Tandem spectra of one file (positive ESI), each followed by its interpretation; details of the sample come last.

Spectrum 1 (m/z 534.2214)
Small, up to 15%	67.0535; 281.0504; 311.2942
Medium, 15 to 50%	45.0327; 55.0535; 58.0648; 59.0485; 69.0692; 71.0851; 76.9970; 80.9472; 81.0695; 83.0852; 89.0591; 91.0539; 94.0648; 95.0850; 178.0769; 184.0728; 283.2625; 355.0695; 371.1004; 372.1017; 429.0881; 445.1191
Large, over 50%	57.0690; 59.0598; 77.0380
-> By mass alone: 94.0648 C6H8N+, 91.0539 C7H7+, 83.0852 C6H11+, 81.0695 C6H9+, 71.0851 C5H11+, 58.0648 C3H8N+. tR 20.0 min.

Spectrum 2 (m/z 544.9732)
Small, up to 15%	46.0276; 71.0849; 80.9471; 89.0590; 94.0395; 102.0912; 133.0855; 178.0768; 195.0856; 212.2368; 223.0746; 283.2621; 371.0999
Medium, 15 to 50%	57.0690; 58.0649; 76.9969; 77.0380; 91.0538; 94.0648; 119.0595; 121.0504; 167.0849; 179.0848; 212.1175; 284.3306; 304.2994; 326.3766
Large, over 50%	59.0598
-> By mass alone: 102.0912 C5H12NO+, 94.0648 C6H8N+, 58.0649 C3H8N+. tR 20.1 min.

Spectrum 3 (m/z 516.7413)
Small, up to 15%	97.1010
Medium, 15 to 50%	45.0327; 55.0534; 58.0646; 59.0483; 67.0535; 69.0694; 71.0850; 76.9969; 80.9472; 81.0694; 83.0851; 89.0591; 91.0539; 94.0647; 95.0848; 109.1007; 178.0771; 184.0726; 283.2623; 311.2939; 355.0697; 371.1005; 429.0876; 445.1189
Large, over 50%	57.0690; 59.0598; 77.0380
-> By mass alone: 97.1010 C7H13+, 91.0539 C7H7+. tR 20.1 min.

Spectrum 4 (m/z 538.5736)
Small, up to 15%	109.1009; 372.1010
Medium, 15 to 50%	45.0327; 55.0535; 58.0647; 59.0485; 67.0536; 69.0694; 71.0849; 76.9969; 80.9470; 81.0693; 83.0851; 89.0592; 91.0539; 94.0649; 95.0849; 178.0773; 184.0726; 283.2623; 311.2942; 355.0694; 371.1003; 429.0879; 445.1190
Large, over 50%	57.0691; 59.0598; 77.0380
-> By mass alone: 109.1009 C8H13+, 94.0649 C6H8N+, 91.0539 C7H7+, 83.0851 C6H11+. tR 20.1 min.

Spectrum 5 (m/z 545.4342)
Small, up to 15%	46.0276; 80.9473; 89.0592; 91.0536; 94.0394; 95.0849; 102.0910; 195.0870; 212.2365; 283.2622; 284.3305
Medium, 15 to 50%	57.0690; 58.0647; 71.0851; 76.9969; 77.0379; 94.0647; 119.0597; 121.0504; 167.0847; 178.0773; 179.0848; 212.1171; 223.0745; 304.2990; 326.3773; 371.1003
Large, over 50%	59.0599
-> By mass alone: 102.0910 C5H12NO+, 71.0851 C5H11+. tR 20.1 min.

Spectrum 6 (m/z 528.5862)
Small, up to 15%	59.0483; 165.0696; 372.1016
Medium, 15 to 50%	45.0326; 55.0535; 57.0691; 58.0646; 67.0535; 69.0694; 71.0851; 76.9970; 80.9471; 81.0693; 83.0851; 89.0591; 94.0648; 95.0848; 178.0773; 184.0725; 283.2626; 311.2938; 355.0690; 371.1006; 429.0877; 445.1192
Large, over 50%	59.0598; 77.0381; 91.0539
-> By mass alone: 94.0648 C6H8N+, 91.0539 C7H7+, 71.0851 C5H11+. tR 20.1 min.

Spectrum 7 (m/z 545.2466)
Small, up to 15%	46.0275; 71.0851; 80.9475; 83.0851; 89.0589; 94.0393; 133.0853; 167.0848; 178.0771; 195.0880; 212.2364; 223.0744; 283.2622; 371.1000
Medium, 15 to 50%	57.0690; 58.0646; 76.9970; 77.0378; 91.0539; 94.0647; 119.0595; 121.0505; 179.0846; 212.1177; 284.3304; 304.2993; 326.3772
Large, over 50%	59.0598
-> By mass alone: 121.0505 C5H5N4+, 91.0539 C7H7+. tR 20.1 min.

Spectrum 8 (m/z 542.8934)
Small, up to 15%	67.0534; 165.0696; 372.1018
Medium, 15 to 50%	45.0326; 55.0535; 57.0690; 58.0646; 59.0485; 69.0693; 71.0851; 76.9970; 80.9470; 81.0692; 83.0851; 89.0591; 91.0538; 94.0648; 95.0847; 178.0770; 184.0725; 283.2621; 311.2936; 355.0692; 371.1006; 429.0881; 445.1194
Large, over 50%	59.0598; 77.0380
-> By mass alone: 94.0648 C6H8N+, 91.0538 C7H7+, 71.0851 C5H11+. tR 20.1 min.

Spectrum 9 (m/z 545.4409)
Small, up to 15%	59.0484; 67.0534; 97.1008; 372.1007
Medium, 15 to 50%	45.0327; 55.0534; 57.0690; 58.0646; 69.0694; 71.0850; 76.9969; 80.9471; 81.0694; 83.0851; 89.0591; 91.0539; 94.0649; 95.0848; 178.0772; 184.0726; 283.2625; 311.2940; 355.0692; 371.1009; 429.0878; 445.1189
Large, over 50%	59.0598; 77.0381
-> By mass alone: 97.1008 C7H13+, 94.0649 C6H8N+, 91.0539 C7H7+, 83.0851 C6H11+. tR 20.1 min.

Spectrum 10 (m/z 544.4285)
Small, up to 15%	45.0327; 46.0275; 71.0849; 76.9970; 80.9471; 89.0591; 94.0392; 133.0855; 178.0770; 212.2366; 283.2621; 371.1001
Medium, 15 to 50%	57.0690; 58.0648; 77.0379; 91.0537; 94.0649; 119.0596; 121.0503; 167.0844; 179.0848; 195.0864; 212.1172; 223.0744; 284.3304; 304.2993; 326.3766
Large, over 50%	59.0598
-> By mass alone: 94.0649 C6H8N+, 58.0648 C3H8N+. tR 20.1 min.

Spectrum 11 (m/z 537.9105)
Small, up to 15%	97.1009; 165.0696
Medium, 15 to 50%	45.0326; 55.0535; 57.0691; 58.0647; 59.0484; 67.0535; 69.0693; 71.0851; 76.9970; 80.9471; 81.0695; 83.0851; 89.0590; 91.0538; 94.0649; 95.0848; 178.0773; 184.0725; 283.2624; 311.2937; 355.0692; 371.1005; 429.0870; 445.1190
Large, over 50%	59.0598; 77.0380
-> By mass alone: 97.1009 C7H13+, 94.0649 C6H8N+, 83.0851 C6H11+, 81.0695 C6H9+, 71.0851 C5H11+. tR 20.1 min.

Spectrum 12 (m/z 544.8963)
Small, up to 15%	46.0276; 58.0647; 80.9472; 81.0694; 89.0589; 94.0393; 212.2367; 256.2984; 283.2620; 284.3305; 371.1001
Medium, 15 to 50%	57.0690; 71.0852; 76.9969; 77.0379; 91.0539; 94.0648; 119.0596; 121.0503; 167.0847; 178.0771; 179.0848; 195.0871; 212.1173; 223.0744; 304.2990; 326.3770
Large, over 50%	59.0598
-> By mass alone: 94.0648 C6H8N+, 91.0539 C7H7+, 71.0852 C5H11+, 58.0647 C3H8N+. tR 20.1 min.

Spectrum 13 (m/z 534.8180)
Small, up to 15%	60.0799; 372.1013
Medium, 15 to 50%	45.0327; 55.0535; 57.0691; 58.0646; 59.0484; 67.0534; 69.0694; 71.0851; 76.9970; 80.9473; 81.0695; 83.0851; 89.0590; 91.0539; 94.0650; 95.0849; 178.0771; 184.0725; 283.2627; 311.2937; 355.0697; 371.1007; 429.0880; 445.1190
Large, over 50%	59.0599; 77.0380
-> By mass alone: 94.0650 C6H8N+, 91.0539 C7H7+, 83.0851 C6H11+, 81.0695 C6H9+, 71.0851 C5H11+. tR 20.1 min.

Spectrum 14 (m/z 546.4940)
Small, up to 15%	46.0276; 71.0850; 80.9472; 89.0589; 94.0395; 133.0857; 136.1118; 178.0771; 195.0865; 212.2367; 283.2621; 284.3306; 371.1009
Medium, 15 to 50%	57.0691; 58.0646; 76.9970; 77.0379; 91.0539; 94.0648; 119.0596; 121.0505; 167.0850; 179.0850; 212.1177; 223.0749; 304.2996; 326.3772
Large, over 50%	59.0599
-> By mass alone: 136.1118 C9H14N+, 121.0505 C5H5N4+, 94.0648 C6H8N+, 91.0539 C7H7+. tR 20.2 min.

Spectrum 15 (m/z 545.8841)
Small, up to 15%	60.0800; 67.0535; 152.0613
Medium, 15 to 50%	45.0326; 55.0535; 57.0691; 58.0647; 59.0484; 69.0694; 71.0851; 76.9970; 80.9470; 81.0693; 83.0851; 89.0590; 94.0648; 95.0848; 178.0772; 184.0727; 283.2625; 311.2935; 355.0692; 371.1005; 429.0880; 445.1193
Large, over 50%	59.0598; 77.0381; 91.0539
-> By mass alone: 94.0648 C6H8N+, 91.0539 C7H7+. tR 20.2 min.

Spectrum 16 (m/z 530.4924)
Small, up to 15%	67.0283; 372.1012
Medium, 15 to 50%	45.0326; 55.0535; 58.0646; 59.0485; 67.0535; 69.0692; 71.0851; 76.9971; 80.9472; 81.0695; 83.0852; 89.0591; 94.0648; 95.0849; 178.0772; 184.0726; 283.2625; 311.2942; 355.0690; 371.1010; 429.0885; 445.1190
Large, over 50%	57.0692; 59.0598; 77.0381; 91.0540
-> By mass alone: 94.0648 C6H8N+, 91.0540 C7H7+, 83.0852 C6H11+, 81.0695 C6H9+, 71.0851 C5H11+. tR 20.2 min.

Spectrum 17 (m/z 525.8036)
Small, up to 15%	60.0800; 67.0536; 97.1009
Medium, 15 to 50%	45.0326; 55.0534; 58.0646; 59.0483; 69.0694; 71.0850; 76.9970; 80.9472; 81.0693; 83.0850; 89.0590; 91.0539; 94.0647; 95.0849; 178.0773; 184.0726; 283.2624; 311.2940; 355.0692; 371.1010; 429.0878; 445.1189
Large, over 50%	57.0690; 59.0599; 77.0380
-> By mass alone: 97.1009 C7H13+, 91.0539 C7H7+. tR 20.2 min.

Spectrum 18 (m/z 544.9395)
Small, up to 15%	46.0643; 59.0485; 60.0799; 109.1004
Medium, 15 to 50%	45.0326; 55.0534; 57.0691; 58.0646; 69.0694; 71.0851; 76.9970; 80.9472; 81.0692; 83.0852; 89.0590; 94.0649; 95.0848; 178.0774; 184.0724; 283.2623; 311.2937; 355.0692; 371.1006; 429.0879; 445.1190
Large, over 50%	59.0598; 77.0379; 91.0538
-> By mass alone: 94.0649 C6H8N+, 83.0852 C6H11+, 71.0851 C5H11+. tR 20.2 min.

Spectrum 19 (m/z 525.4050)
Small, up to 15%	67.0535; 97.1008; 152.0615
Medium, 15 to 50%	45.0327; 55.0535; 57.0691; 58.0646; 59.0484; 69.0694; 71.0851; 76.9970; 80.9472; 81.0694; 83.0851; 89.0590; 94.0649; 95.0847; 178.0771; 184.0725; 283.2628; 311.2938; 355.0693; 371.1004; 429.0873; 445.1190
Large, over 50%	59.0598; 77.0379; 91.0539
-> By mass alone: 97.1008 C7H13+, 94.0649 C6H8N+, 91.0539 C7H7+. tR 20.2 min.

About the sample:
Source given for the study: Water
This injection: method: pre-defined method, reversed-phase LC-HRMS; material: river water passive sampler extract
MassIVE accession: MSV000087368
